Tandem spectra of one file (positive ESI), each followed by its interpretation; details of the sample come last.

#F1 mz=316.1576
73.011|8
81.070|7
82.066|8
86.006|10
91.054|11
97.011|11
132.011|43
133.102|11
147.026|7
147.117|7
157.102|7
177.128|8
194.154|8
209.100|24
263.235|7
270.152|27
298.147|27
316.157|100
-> Ion formula probably C15H26NO4S+. Estimated probability 0.83. tR 3.7 min.
Peaks:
316.157 precursor
298.147 C15H24NO3S+
270.152 C14H24NO2S+
209.100 C12H17OS+
194.154 C12H20NO+
177.128 C12H17O+
147.117 C11H15+
147.026 C9H7S+
133.102 C10H13+
132.011 C4H6NO2S+
97.011 C5H5S+
91.054 C7H7+
86.006 C3H4NS+
82.066 C5H8N+
81.070 C6H9+
73.011 C3H5S+

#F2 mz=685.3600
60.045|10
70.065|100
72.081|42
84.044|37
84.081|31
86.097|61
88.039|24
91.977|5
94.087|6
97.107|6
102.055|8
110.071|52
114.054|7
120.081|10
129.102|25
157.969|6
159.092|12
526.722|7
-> No confident formula. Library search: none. tR 3.9 min.

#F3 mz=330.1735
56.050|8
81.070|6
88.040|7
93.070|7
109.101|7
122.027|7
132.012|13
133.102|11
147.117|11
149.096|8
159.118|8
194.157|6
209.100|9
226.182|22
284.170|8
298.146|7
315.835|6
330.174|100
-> Ion formula probably C16H28NO4S+. Estimated probability 0.54. tR 4.3 min.
Peaks:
330.174 precursor
298.146 C15H24NO3S+
209.100 C12H17OS+
149.096 C10H13O+
147.117 C11H15+
133.102 C10H13+
132.012 C4H6NO2S+
122.027 C3H8NO2S+
109.101 C8H13+
93.070 C7H9+
88.040 C3H6NO2+
81.070 C6H9+
56.050 C3H6N+

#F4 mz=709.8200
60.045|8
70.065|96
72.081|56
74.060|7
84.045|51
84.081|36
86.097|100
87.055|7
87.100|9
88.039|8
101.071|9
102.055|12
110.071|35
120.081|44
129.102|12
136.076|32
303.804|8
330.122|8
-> No confident formula. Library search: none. tR 4.6 min.

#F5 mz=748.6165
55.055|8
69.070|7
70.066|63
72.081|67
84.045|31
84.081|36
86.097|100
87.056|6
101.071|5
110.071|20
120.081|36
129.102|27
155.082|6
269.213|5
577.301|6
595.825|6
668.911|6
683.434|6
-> No confident formula. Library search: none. tR 4.6 min.

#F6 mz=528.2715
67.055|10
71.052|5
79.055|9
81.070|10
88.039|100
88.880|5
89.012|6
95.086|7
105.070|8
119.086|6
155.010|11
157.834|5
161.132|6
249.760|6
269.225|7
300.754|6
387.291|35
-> Ion formula probably C26H43NO8P+. This ion alone may not settle the call. Estimated probability 0.60. tR 6.2 min.
Peaks:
387.291 C25H39O3+
161.132 C12H17+
155.010 C3H8O5P+
119.086 C9H11+
105.070 C8H9+
95.086 C7H11+
88.039 C3H6NO2+
81.070 C6H9+
79.055 C6H7+
67.055 C5H7+

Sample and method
Organism or sample type: Mus musculus
Mass spectrometer: Q Exactive
Preparation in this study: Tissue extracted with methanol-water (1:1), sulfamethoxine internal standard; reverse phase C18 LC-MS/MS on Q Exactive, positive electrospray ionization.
Sample: sex: female; extract: methanol-water (1:1); material: kidney; method: C18 reverse phase, positive ESI, Q Exactive
Study: ABX 3D Mouse Plates 17-21
Tags: Antibiotics, mouse models
Accession: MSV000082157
